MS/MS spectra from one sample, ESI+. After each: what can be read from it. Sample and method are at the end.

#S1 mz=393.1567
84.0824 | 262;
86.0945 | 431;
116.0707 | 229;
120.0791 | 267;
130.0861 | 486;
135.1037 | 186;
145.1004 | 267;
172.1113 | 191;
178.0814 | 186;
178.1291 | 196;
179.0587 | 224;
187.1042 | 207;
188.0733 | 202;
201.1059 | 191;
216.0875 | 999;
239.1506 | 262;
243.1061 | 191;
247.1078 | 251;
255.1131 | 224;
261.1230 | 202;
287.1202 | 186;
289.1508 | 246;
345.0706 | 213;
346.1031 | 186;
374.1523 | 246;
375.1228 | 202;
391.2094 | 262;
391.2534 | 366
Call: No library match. No formula scored well. Low-mass fragments fit 172.1113 C12H14N+, 145.1004 C11H13+, 130.0861 C6H12NO2+, 116.0707 C5H10NO2+. Elutes at 142 s.

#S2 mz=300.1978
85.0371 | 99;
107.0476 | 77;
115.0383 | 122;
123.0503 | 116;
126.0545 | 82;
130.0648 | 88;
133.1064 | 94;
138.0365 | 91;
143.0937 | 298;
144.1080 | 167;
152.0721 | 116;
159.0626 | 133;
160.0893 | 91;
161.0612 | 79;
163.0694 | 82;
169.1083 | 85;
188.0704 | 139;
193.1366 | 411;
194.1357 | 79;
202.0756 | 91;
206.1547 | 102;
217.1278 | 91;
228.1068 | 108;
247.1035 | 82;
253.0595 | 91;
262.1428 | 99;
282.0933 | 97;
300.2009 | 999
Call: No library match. No formula scored well. Low-mass fragments fit 126.0545 C6H8NO2+. Elutes at 142 s.

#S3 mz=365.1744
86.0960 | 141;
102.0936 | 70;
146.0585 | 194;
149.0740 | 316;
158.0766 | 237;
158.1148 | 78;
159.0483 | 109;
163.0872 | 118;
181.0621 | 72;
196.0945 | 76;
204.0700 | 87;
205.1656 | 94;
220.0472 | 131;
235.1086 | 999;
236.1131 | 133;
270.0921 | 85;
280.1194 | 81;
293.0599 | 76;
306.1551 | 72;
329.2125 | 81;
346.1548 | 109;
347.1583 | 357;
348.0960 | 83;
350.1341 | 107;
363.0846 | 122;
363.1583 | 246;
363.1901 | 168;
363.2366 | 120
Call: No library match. No formula scored well. Low-mass fragments fit 86.0960 C5H12N+. Elutes at 143 s.

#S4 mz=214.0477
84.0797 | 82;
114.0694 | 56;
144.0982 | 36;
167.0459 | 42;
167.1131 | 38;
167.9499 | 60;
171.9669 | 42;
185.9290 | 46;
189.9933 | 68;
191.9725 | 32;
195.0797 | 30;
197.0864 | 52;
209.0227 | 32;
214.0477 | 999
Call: The ion is C10H9NNaO3+. This ion alone may not settle the call. Elutes at 144 s.

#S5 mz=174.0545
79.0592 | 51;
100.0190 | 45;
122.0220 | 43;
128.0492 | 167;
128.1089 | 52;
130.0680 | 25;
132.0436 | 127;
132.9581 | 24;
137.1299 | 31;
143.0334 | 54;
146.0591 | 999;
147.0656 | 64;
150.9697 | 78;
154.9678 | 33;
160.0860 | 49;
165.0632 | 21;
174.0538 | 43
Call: Best ion formula, uncertain: C10H8NO2+. This ion alone may not settle the call. Estimated probability 0.70. Elutes at 147 s.
Peak formulas, by exact mass: 174.0538 = C10H8NO2+ (precursor) | 146.0591 = C9H8NO+ loss of CO | 132.0436 = C8H6NO+ loss of C2H2O | 128.0492 = C9H6N+ loss of CH2O2

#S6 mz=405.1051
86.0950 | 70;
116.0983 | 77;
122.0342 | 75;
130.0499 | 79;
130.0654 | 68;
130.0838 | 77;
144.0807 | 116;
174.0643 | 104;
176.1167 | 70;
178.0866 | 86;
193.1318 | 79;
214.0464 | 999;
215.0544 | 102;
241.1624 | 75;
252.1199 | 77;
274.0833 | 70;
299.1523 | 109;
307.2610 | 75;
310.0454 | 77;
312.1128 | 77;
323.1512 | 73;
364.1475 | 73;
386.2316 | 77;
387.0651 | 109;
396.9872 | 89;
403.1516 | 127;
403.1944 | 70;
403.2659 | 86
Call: Likely (2-oxo-2,3-dihydro-1H-indol-3-yl)acetic acid, O=C(O)CC1C(O)=Nc2ccccc21 (C10H9NO3, [2M+Na]+). Likely class: Indoles and derivatives. This ion alone may not settle the call. Estimated probability 0.72. Elutes at 147 s.
Peak formulas, by exact mass: 274.0833 = C16H13NNaO2+ loss of C4H5NO4 | 215.0544 = C9H11O6+ loss of C11H7N2Na | 214.0464 = C10H9NNaO3+ loss of C10H9NO3 | 178.0866 = C10H12NO2+ | 174.0643 = C9H11NaO2+• | 144.0807 = C10H10N+ | 130.0654 = C9H8N+ | 130.0499 = C5H8NO3+

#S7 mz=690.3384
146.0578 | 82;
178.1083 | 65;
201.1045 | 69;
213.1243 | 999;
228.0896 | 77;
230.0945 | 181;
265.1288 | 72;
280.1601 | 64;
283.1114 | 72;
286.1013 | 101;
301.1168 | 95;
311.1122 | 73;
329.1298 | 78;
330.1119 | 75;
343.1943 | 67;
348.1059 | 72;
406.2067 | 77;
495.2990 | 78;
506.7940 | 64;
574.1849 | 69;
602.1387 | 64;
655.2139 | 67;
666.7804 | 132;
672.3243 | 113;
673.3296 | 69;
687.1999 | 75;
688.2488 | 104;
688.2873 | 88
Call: Best ion formula, uncertain: C38H48N3O9+. Elutes at 148 s.

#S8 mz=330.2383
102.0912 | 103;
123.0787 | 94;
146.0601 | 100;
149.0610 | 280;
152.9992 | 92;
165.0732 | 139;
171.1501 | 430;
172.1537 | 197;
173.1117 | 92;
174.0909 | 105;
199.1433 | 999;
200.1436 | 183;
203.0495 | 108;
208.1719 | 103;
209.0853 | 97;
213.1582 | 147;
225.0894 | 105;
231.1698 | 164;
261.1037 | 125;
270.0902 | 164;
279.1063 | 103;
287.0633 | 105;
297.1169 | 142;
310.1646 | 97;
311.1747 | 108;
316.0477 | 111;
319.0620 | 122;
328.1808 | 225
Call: Best ion formula, uncertain: C16H32N3O4+. Elutes at 150 s.

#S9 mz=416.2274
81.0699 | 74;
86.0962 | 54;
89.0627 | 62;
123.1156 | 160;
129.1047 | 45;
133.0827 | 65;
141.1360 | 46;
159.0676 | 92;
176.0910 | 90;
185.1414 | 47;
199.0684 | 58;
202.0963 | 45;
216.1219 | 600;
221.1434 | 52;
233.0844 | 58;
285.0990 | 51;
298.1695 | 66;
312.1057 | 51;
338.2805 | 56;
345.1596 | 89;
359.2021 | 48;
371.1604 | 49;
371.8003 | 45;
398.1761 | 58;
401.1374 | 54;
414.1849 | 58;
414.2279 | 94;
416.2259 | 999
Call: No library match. Formula candidates: C20H34NO8+, score 0.14. Low-mass fragments fit 86.0962 C5H12N+, 81.0699 C6H9+. Elutes at 151 s.

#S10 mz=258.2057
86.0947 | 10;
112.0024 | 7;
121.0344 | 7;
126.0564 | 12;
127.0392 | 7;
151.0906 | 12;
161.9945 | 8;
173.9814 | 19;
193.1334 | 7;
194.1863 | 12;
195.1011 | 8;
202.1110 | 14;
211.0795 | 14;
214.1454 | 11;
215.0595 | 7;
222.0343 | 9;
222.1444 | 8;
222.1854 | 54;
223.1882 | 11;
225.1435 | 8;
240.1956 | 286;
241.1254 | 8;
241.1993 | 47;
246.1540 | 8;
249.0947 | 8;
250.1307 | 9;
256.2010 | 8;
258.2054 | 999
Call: Ion C14H28NO3+, likely [M+H]+ of C14H27NO3; structure open. Estimated probability 0.84. Elutes at 151 s.
Peak formulas, by exact mass: 258.2054 = C14H28NO3+ (precursor) | 240.1956 = C14H26NO2+ loss of H2O | 222.1854 = C14H24NO+ loss of 2 H2O

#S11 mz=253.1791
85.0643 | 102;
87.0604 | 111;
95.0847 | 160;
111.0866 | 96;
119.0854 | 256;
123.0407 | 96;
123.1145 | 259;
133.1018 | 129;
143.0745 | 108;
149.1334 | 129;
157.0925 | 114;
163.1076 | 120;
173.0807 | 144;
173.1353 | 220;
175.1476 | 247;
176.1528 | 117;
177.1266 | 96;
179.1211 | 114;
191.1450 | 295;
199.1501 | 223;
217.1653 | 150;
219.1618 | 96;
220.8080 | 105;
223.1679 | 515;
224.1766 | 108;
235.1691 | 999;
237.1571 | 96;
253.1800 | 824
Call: The ion is C15H25O3+. Elutes at 152 s.

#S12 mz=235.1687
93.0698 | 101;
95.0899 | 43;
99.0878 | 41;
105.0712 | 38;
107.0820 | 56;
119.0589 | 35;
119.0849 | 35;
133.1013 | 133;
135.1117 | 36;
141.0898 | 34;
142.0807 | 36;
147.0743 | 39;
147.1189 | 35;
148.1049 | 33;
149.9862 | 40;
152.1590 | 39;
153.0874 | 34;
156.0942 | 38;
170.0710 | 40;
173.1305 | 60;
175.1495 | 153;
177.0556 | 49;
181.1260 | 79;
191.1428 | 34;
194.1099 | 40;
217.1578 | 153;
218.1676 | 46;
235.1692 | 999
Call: The ion is C15H23O2+. Elutes at 152 s.

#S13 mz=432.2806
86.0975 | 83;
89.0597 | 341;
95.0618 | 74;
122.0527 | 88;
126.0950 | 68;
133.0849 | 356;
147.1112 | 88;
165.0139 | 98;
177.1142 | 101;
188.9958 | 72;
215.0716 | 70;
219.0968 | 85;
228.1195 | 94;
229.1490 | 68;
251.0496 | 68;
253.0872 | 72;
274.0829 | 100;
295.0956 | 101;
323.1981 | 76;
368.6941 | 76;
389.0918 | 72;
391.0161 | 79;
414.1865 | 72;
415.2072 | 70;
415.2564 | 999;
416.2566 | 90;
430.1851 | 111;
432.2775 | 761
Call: Best ion formula, uncertain: C18H42NO10+. This spectrum alone may not be enough to confirm it. Elutes at 152 s.

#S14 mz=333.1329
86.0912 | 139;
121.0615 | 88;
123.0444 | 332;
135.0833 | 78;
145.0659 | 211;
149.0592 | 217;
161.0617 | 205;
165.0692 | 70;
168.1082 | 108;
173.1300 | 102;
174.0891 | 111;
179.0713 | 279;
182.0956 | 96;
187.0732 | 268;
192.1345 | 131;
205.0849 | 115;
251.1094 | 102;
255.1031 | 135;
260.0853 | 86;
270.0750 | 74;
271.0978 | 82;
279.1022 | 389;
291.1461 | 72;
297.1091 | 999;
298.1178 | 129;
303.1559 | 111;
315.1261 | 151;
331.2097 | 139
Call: Ion C18H21O6+, likely [M+H]+ of C18H20O6; structure open. Elutes at 152 s.

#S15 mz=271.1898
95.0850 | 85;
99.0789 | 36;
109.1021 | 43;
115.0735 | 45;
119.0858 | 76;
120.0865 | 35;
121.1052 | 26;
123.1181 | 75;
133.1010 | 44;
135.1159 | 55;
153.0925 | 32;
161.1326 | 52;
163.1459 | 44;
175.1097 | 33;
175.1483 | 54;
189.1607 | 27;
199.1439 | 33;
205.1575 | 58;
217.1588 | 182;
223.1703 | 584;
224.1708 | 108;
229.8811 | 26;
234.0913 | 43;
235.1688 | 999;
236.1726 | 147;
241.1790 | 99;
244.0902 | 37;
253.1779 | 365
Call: Ion C15H27O4+, likely [M+H]+ of C15H26O4; structure open. Elutes at 153 s.

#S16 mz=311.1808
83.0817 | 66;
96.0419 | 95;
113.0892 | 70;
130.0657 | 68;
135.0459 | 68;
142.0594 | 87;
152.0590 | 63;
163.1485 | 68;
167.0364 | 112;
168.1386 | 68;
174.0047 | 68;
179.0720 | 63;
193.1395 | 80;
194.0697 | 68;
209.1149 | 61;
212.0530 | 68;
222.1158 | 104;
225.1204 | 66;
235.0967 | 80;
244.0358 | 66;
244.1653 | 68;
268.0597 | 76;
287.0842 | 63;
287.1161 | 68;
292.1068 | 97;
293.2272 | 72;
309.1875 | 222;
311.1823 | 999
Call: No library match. No formula scored well. Low-mass fragments fit 168.1386 C10H18NO+, 163.1485 C12H19+. Elutes at 153 s.

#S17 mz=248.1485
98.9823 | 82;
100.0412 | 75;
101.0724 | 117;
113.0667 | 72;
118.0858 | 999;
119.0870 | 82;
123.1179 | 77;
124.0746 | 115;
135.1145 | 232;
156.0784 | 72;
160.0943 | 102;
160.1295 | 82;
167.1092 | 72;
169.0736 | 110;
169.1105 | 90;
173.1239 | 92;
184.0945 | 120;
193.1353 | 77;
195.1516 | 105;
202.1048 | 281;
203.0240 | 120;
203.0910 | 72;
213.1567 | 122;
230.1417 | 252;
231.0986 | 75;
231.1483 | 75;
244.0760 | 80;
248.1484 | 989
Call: Best ion formula, uncertain: C11H22NO5+. Elutes at 155 s.

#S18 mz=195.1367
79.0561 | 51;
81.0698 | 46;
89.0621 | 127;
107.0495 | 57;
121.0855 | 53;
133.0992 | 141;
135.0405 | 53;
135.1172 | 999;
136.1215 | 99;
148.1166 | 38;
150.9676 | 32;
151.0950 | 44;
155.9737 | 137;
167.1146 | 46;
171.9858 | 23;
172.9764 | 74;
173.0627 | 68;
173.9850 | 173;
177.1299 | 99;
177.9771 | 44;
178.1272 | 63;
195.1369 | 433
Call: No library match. No formula scored well. Low-mass fragments fit 135.1172 C10H15+, 107.0495 C7H7O+. Elutes at 156 s.

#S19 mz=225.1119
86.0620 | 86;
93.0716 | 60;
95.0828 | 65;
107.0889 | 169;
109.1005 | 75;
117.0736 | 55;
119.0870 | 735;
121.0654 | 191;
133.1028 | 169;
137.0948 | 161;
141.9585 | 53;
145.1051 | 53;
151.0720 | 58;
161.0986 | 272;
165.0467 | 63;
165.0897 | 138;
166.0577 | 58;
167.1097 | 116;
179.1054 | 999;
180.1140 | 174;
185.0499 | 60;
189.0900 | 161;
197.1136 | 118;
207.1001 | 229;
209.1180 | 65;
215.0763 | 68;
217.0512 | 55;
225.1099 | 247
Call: The ion is C12H17O4+. This ion alone may not settle the call. Elutes at 158 s.

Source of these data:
Species: Mus musculus
MS platform: Bruker impact HD (Q-TOF)
Time: embryonic day 15.5
Study: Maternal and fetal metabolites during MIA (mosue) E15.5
Keywords: pregnancy, microbiome, fetomaternal, E15.5
